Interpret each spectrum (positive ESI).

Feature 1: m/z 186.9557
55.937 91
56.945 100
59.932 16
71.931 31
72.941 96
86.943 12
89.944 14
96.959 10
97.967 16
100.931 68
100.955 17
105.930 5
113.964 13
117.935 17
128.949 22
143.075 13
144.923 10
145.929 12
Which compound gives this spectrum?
Likely inorganic or metal-containing ion. Confidence 0.80. Observed at 40.3 min.

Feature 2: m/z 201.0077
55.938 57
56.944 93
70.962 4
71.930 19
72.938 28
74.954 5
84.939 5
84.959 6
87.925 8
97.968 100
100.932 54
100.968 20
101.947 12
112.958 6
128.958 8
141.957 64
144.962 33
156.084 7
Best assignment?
Likely inorganic or metal-containing ion. Confidence 0.80. Observed at 40.3 min.

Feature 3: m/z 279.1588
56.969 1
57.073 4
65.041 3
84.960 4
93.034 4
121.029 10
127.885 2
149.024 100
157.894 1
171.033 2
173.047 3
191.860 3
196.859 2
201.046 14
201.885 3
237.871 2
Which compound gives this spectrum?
Likely formula C16H22O4 ([M+H]+, ion C16H23O4+). Class: Benzene and substituted derivatives. A better scan would help confirm this. Confidence 0.75. Observed at 40.3 min.
Possible structures for C16H22O4 [M+H]+ (probability): Octyl hydrogen phthalate, CCCCCCCCOC(=O)c1ccccc1C(=O)O 0.30; Dibutyl phthalate, CCCCOC(=O)c1ccccc1C(=O)OCCCC 0.09; Diisobutyl phthalate, CC(C)COC(=O)c1ccccc1C(=O)OCC(C)C 0.05; Butyl isobutyl phthalate, CCCCOC(=O)c1ccccc1C(=O)OCC(C)C 0.03; other 0.53
Fragment ions: 93.034 = C6H5O+; 121.029 = C7H5O2+; 149.024 = C8H5O3+

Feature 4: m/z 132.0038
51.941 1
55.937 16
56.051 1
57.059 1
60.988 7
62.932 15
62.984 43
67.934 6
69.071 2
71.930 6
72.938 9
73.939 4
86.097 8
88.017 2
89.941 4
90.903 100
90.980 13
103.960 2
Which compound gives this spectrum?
Likely inorganic or metal-containing ion. Confidence 0.80. Observed at 40.3 min.

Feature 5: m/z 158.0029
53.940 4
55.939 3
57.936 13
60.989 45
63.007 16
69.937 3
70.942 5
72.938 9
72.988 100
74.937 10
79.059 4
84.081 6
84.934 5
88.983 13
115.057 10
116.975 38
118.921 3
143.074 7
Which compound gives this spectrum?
Likely inorganic or metal-containing ion. Confidence 0.80. Observed at 40.3 min.

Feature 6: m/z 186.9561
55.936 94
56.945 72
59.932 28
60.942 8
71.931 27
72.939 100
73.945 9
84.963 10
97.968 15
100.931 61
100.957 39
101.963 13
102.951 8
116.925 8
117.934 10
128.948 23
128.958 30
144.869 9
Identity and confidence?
Likely inorganic or metal-containing ion. Confidence 0.80. Observed at 40.3 min.

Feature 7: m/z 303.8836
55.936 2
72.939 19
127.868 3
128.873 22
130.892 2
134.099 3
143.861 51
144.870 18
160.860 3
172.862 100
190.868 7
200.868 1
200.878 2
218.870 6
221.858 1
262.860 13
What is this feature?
Likely inorganic or metal-containing ion. Confidence 0.80. Observed at 40.3 min.

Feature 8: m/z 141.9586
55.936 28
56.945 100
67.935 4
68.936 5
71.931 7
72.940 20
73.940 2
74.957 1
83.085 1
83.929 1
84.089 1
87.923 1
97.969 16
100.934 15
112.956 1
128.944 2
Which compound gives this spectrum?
Likely inorganic or metal-containing ion. Confidence 0.80. Observed at 40.3 min.

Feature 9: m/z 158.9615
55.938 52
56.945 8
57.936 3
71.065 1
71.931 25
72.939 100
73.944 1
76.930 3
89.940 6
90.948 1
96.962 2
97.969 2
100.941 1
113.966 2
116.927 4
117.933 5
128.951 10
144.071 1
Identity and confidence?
Likely inorganic or metal-containing ion. Confidence 0.80. Observed at 40.3 min.

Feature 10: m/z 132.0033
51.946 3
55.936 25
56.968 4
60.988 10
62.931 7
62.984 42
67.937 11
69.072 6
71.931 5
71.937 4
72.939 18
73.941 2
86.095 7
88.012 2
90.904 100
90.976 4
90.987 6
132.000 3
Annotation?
Likely inorganic or metal-containing ion. Confidence 0.80. Observed at 40.3 min.

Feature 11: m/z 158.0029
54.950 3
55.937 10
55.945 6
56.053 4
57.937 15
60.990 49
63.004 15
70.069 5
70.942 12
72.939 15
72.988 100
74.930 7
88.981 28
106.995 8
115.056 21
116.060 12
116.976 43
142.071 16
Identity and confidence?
Likely inorganic or metal-containing ion. Confidence 0.80. Observed at 40.3 min.

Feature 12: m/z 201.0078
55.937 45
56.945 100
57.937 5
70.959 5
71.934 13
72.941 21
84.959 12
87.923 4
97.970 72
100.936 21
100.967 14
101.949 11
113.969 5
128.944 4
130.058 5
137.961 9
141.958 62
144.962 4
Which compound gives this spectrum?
Likely inorganic or metal-containing ion. Confidence 0.80. Observed at 40.3 min.

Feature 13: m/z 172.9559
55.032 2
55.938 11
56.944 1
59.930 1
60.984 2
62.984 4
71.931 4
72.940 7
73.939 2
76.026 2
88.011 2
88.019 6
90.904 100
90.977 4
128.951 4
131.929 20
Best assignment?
Likely inorganic or metal-containing ion. Confidence 0.80. Observed at 40.4 min.

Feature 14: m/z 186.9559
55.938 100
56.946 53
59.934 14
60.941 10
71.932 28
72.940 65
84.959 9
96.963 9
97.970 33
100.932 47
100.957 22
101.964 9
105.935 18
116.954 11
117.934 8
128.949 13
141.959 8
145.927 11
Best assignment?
Likely inorganic or metal-containing ion. Confidence 0.80. Observed at 40.4 min.

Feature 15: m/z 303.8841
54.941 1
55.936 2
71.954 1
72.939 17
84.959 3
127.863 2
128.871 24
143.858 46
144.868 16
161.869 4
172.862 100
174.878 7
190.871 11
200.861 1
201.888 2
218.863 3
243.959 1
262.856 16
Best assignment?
Likely inorganic or metal-containing ion. Confidence 0.80. Observed at 40.4 min.

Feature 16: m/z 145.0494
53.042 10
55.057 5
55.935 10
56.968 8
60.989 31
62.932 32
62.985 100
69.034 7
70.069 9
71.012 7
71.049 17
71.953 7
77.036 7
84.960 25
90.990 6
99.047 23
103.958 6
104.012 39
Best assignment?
The ion is C6H9O4+. Much of the strong signal is not assigned to this ion. Observed at 40.4 min.

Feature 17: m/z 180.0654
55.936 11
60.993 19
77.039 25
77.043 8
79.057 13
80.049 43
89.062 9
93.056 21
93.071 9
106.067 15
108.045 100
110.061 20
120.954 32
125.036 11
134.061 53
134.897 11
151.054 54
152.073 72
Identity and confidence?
Likely formula C9H9NO3 ([M+H]+, ion C9H10NO3+). Confidence 0.79. Observed at 40.4 min.
Possible structures for C9H9NO3 [M+H]+ (probability): 3-hydroxy-2,7-dimethylfuro[3,4-b]pyridin-5(7H)-one, Cc1nc2c(cc1O)C(=O)OC2C 0.17; CC1C(=O)OCc2ccc(C=O)n21 0.07; other 0.76
Fragment ions: 60.993 = CHO3+; 77.039 = C6H5+; 80.049 = C5H6N+; 108.045 = C6H6NO+ (C3H4O2 lost); 110.061 = C6H8NO+ (C3H2O2 lost); 134.061 = C8H8NO+ (CH2O2 lost)

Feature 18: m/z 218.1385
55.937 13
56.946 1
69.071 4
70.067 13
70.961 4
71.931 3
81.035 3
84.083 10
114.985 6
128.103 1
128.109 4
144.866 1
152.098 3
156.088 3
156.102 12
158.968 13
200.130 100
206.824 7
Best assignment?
Tentative composition C10H20NO4+. Confidence 0.61. Observed at 40.4 min.
Fragment ions: 156.102 = C8H14NO2+ (C2H6O2 lost); 200.130 = C10H18NO3+ (H2O lost)

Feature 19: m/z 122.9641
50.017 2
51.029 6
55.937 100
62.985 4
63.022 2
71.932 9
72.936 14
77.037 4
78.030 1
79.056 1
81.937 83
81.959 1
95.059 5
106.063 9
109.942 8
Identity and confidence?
Likely inorganic or metal-containing ion. Confidence 0.80. Observed at 40.4 min.

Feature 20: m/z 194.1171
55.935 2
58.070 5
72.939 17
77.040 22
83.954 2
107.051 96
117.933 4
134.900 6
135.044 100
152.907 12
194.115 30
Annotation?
Tentative composition C11H16NO2+. This spectrum alone may not be enough to confirm it. Observed at 40.4 min.

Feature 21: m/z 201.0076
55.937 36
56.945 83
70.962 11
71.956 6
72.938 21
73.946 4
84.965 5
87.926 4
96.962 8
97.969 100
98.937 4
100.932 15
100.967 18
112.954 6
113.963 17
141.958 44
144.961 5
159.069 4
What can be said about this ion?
Likely inorganic or metal-containing ion. Confidence 0.80. Observed at 40.4 min.

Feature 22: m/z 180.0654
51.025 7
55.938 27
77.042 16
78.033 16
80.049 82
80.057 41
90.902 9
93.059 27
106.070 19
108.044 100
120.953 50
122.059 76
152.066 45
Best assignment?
Likely formula C9H9NO3 ([M+H]+, ion C9H10NO3+). Confidence 0.86. Observed at 40.4 min.
Possible structures for C9H9NO3 [M+H]+ (probability): CC1C(=O)OCc2ccc(C=O)n21 0.06; 5,6-dimethyl-3H-furo[3,4-c]pyridine-1,4-dione, Cc1cc2c(c(=O)n1C)COC2=O 0.05; N-(1,3-benzodioxol-5-yl)acetamide, CC(=O)Nc1ccc2c(c1)OCO2 0.05; other 0.84
Fragment ions: 78.033 = C5H4N+; 80.049 = C5H6N+; 108.044 = C6H6NO+ (C3H4O2 lost); 122.059 = C7H8NO+ (C2H2O2 lost)

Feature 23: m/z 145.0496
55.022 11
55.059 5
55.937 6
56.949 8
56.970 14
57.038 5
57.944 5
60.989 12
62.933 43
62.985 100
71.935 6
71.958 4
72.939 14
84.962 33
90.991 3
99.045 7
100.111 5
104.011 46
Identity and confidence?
The ion is C6H9O4+. Much of the strong signal is not assigned to this ion. Observed at 40.5 min.

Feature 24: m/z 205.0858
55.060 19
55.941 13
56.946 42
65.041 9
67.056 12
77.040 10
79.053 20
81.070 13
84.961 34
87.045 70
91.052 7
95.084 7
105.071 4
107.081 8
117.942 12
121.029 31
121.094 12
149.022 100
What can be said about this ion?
The ion is C12H13O3+. Observed at 40.5 min.

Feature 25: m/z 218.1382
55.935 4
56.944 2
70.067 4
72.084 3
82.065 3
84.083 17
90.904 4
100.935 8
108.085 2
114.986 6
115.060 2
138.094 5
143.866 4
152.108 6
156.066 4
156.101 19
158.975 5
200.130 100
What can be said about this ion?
The ion is C10H20NO4+. A better scan would help confirm this. Observed at 40.5 min.

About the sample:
Source given for the study: vinegar
Acquired on: Agilent 5977B,  TripleTOF5600
Material: commercial vinegar
Data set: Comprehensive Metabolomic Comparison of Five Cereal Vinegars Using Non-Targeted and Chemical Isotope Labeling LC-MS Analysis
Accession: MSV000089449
